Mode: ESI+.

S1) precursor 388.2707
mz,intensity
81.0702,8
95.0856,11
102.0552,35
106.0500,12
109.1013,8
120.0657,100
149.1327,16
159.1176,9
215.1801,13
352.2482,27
Likely formula C20H37NO6 ([M+H]+, ion C20H38NO6+). This scan alone may not settle the call. RT 197 s.
Annotated peaks: 352.2482 C20H34NO4+; 159.1176 C12H15+; 149.1327 C11H17+; 120.0657 C4H10NO3+; 109.1013 C8H13+; 106.0500 C3H8NO3+; 102.0552 C4H8NO2+; 95.0856 C7H11+; 81.0702 C6H9+

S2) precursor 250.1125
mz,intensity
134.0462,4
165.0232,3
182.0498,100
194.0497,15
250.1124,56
Tentatively N-(3-methylbut-2-enyl)-2-methylsulfanyl-7H-purin-6-amine, CSc1nc(NCC=C(C)C)c2[nH]cnc2n1 (C11H15N5S, [M+H]+). RT 220 s.
Structure candidates for C11H15N5S [M+H]+, most likely first: N-(3-methylbut-2-enyl)-2-methylsulfanyl-7H-purin-6-amine, CSc1nc(NCC=C(C)C)c2[nH]cnc2n1: 61%; something else: 39%
Annotated peaks: 250.1124 C11H16N5S+ (precursor); 194.0497 C7H8N5S+; 182.0498 C6H8N5S+; 134.0462 C5H4N5+

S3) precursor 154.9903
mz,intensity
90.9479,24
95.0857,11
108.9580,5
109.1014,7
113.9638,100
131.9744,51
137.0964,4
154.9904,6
Probably not a sample metabolite as such: iron adduct ion, FeC4H7N2O+. RT 225 s.

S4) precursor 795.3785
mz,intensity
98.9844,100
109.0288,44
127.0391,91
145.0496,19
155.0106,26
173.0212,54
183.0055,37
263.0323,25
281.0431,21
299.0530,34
Ion formula probably C33H64O19P+. RT 274 s.
Annotated peaks: 299.0530 C9H16O9P+; 281.0431 C9H14O8P+; 263.0323 C9H12O7P+; 183.0055 C4H8O6P+; 173.0212 C3H10O6P+; 155.0106 C3H8O5P+; 145.0496 C6H9O4+; 127.0391 C6H7O3+; 109.0288 C6H5O2+; 98.9844 H4O4P+

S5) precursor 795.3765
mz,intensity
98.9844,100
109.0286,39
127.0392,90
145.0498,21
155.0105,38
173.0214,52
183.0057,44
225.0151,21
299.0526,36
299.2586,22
Ion formula probably C33H64O19P+. RT 275 s.
Annotated peaks: 299.2586 C18H35O3+; 299.0526 C9H16O9P+; 183.0057 C4H8O6P+; 173.0214 C3H10O6P+; 155.0105 C3H8O5P+; 145.0498 C6H9O4+; 127.0392 C6H7O3+; 109.0286 C6H5O2+; 98.9844 H4O4P+

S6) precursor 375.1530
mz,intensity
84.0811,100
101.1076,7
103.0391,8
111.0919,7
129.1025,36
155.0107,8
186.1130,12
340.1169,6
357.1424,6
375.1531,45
Tentative formulas, best first: C17H24N2NaO6+ (97% of fragment height). If right, neutral C17H24N2O6, [M+Na]+. If C17H24N2NaO6+: assigned ions: 357.1424 C17H22N2NaO5+, 186.1130 C9H16NO3+, 129.1025 C6H13N2O+, 111.0919 C6H11N2+, 103.0391 C4H7O3+, 101.1076 C5H13N2+, 84.0811 C5H10N+. RT 286 s.

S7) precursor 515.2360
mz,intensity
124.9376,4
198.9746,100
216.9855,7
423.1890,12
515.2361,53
Tentative formulas, best first: C22H35N4O10+ (75% of fragment height). RT 287 s.

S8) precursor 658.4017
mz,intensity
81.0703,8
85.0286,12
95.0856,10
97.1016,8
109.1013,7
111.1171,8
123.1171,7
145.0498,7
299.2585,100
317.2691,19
Ion formula probably C30H60NO14+. RT 293 s.
Annotated peaks: 317.2691 C18H37O4+; 299.2585 C18H35O3+; 145.0498 C6H9O4+; 123.1171 C9H15+; 111.1171 C8H15+; 109.1013 C8H13+; 97.1016 C7H13+; 95.0856 C7H11+; 85.0286 C4H5O2+; 81.0703 C6H9+

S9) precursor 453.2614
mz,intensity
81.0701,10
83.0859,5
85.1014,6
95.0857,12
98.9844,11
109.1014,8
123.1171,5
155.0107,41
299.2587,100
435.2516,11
Ion formula probably C21H42O8P+. Class: Glycerophospholipids. RT 293 s.
Annotated peaks: 435.2516 C21H40O7P+; 299.2587 C18H35O3+; 155.0107 C3H8O5P+; 123.1171 C9H15+; 109.1014 C8H13+; 98.9844 H4O4P+; 95.0857 C7H11+; 85.1014 C6H13+; 83.0859 C6H11+; 81.0701 C6H9+

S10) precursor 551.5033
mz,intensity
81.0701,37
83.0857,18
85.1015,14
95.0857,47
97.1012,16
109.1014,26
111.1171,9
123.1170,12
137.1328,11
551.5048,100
Ion formula probably C35H67O4+. RT 294 s.
Annotated peaks: 551.5048 C35H67O4+ (precursor); 137.1328 C10H17+; 123.1170 C9H15+; 111.1171 C8H15+; 109.1014 C8H13+; 97.1012 C7H13+; 95.0857 C7H11+; 85.1015 C6H13+; 83.0857 C6H11+; 81.0701 C6H9+

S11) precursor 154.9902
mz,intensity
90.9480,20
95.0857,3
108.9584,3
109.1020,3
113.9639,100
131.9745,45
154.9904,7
Probably not a sample metabolite as such: iron adduct ion, FeC4H7N2O+. RT 296 s.

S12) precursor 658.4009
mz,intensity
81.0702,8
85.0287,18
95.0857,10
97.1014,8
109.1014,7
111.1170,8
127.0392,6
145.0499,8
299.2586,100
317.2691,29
Ion formula probably C30H60NO14+. RT 297 s.
Annotated peaks: 317.2691 C18H37O4+; 299.2586 C18H35O3+; 145.0499 C6H9O4+; 127.0392 C6H7O3+; 111.1170 C8H15+; 109.1014 C8H13+; 97.1014 C7H13+; 95.0857 C7H11+; 85.0287 C4H5O2+; 81.0702 C6H9+

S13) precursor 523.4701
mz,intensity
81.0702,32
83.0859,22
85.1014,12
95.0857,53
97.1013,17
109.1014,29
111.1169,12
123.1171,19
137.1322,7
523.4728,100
Ion formula probably C33H63O4+. RT 298 s.
Annotated peaks: 523.4728 C33H63O4+ (precursor); 137.1322 C10H17+; 123.1171 C9H15+; 111.1169 C8H15+; 109.1014 C8H13+; 97.1013 C7H13+; 95.0857 C7H11+; 85.1014 C6H13+; 83.0859 C6H11+; 81.0702 C6H9+

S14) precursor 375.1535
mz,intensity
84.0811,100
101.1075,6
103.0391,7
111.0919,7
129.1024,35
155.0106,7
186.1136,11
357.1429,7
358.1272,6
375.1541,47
Tentative formulas, best first: C17H24N2NaO6+ (100% of fragment height). If right, neutral C17H24N2O6, [M+Na]+. If C17H24N2NaO6+: peaks explained: 358.1272 C17H21NNaO6+, 357.1429 C17H22N2NaO5+, 186.1136 C9H16NO3+, 129.1024 C6H13N2O+, 111.0919 C6H11N2+, 103.0391 C4H7O3+, 101.1075 C5H13N2+, 84.0811 C5H10N+. RT 298 s.

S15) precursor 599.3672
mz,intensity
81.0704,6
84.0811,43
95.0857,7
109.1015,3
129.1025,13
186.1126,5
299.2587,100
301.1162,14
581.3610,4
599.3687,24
Tentative formulas, best first: C29H51N4O9+ (96% of fragment height). Fragments with one fitting formula: 129.1025 C6H13N2O+, 95.0857 C7H11+, 84.0811 C5H10N+, 81.0704 C6H9+. Commonly read as 84.0811 (lysine or pipecolate immonium), though other structures fit. RT 300 s.

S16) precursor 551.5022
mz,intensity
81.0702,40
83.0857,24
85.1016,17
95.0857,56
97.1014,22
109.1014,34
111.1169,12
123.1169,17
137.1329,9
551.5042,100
Ion formula probably C35H67O4+. Class: Glycerolipids. RT 300 s.
Annotated peaks: 551.5042 C35H67O4+ (precursor); 137.1329 C10H17+; 123.1169 C9H15+; 111.1169 C8H15+; 109.1014 C8H13+; 97.1014 C7H13+; 95.0857 C7H11+; 85.1016 C6H13+; 83.0857 C6H11+; 81.0702 C6H9+

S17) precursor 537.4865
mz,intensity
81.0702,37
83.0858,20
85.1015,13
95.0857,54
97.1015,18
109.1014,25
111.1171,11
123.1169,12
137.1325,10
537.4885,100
Tentative formulas, best first: C34H65O4+ (89% of fragment height). If C34H65O4+: assigned ions: 137.1325 C10H17+, 123.1169 C9H15+, 111.1171 C8H15+, 109.1014 C8H13+, 97.1015 C7H13+, 95.0857 C7H11+, 85.1015 C6H13+, 83.0858 C6H11+, 81.0702 C6H9+. RT 301 s.

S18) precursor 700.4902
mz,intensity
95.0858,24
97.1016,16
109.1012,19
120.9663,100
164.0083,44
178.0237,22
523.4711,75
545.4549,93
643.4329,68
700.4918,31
Ion formula C36H72NNaO8P+; adduct and structure open. Class: Glycerophospholipids. RT 302 s.
Annotated peaks: 700.4918 C36H72NNaO8P+ (precursor); 643.4329 C33H65NaO8P+; 178.0237 C3H10NNaO4P+; 164.0083 C2H8NNaO4P+; 109.1012 C8H13+; 97.1016 C7H13+; 95.0858 C7H11+

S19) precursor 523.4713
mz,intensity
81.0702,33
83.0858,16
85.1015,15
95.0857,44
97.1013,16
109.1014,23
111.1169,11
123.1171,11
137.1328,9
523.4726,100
Ion formula probably C33H63O4+. RT 305 s.
Annotated peaks: 523.4726 C33H63O4+ (precursor); 137.1328 C10H17+; 123.1171 C9H15+; 111.1169 C8H15+; 109.1014 C8H13+; 97.1013 C7H13+; 95.0857 C7H11+; 85.1015 C6H13+; 83.0858 C6H11+; 81.0702 C6H9+

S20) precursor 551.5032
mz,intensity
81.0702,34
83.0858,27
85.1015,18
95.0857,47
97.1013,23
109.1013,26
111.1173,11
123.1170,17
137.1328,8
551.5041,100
Ion formula probably C35H67O4+. RT 306 s.
Annotated peaks: 551.5041 C35H67O4+ (precursor); 137.1328 C10H17+; 123.1170 C9H15+; 111.1173 C8H15+; 109.1013 C8H13+; 97.1013 C7H13+; 95.0857 C7H11+; 85.1015 C6H13+; 83.0858 C6H11+; 81.0702 C6H9+

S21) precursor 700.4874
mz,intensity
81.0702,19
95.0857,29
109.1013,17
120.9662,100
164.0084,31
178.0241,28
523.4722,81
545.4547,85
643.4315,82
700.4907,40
Ion formula C36H72NNaO8P+; adduct and structure open. Class: Glycerophospholipids. RT 306 s.
Annotated peaks: 700.4907 C36H72NNaO8P+ (precursor); 643.4315 C33H65NaO8P+; 545.4547 C33H62NaO4+; 178.0241 C3H10NNaO4P+; 164.0084 C2H8NNaO4P+; 109.1013 C8H13+; 95.0857 C7H11+; 81.0702 C6H9+

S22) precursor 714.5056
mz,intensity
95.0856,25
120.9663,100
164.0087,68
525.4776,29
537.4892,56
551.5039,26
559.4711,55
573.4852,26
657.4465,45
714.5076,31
Ion formula C37H74NNaO8P+; adduct and structure open. Class: Glycerophospholipids. RT 307 s.
Annotated peaks: 714.5076 C37H74NNaO8P+ (precursor); 657.4465 C34H67NaO8P+; 573.4852 C35H66NaO4+; 537.4892 C34H65O4+; 164.0087 C2H8NNaO4P+; 95.0856 C7H11+

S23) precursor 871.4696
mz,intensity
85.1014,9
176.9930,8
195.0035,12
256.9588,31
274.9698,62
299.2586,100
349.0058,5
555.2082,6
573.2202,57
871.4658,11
Fragments with one fitting formula: 85.1014 C6H13+. RT 308 s.

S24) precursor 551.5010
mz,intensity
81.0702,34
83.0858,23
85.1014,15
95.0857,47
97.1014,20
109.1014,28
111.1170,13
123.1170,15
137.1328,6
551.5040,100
Ion formula probably C35H67O4+. RT 310 s.
Annotated peaks: 551.5040 C35H67O4+ (precursor); 137.1328 C10H17+; 123.1170 C9H15+; 111.1170 C8H15+; 109.1014 C8H13+; 97.1014 C7H13+; 95.0857 C7H11+; 85.1014 C6H13+; 83.0858 C6H11+; 81.0702 C6H9+

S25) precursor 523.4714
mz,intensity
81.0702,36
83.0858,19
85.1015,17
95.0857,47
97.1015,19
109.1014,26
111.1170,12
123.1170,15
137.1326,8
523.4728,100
Ion formula probably C33H63O4+. RT 311 s.
Annotated peaks: 523.4728 C33H63O4+ (precursor); 137.1326 C10H17+; 123.1170 C9H15+; 111.1170 C8H15+; 109.1014 C8H13+; 97.1015 C7H13+; 95.0857 C7H11+; 85.1015 C6H13+; 83.0858 C6H11+; 81.0702 C6H9+

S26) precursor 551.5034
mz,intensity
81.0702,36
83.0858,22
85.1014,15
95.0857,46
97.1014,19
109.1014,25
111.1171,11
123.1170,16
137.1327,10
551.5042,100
Ion formula probably C35H67O4+. Class: Glycerolipids. RT 312 s.
Annotated peaks: 551.5042 C35H67O4+ (precursor); 137.1327 C10H17+; 123.1170 C9H15+; 111.1171 C8H15+; 109.1014 C8H13+; 97.1014 C7H13+; 95.0857 C7H11+; 85.1014 C6H13+; 83.0858 C6H11+; 81.0702 C6H9+

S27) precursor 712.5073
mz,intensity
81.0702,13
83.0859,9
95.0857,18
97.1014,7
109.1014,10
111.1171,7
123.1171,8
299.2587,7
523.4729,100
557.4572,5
Tentative formulas, best first: C43H71NO5P+ (88% of fragment height). Fragments with one fitting formula: 123.1171 C9H15+, 111.1171 C8H15+, 109.1014 C8H13+, 97.1014 C7H13+, 95.0857 C7H11+, 83.0859 C6H11+, 81.0702 C6H9+. RT 312 s.

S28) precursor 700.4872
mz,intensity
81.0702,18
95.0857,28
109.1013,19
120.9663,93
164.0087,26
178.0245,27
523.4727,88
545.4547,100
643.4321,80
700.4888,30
Likely formula C36H72NO8P ([M+Na]+, ion C36H72NNaO8P+). RT 312 s.
Structure candidates for C36H72NO8P [M+Na]+, most likely first: CCCCCCCCCCCCCCC(=O)OCC(COP(=O)(O)OCCNC)OC(=O)CCCCCCCCCCCCCC: 30%; CCCCCCCCCCCCCCC(=O)OCC(COP(=O)(O)OCCCN)OC(=O)CCCCCCCCCCCCCC: 4%; something else: 66%
Annotated peaks: 700.4888 C36H72NNaO8P+ (precursor); 643.4321 C33H65NaO8P+; 545.4547 C33H62NaO4+; 178.0245 C3H10NNaO4P+; 164.0087 C2H8NNaO4P+; 109.1013 C8H13+; 95.0857 C7H11+; 81.0702 C6H9+

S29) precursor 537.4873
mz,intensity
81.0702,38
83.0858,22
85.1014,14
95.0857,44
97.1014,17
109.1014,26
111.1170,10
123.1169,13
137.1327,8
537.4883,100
Tentative formulas, best first: C34H65O4+ (98% of fragment height). If C34H65O4+: assigned ions: 137.1327 C10H17+, 123.1169 C9H15+, 111.1170 C8H15+, 109.1014 C8H13+, 97.1014 C7H13+, 95.0857 C7H11+, 85.1014 C6H13+, 83.0858 C6H11+, 81.0702 C6H9+. RT 313 s.

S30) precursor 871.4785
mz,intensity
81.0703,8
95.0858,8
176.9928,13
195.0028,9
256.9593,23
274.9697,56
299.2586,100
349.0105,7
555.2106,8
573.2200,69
Fragments with one fitting formula: 95.0858 C7H11+, 81.0703 C6H9+. RT 314 s.

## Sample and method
Organism or sample type: Bacillus subtilis
Acquired on: Q Exactive
Data set: Bacillus-Fungus interaction IV
MassIVE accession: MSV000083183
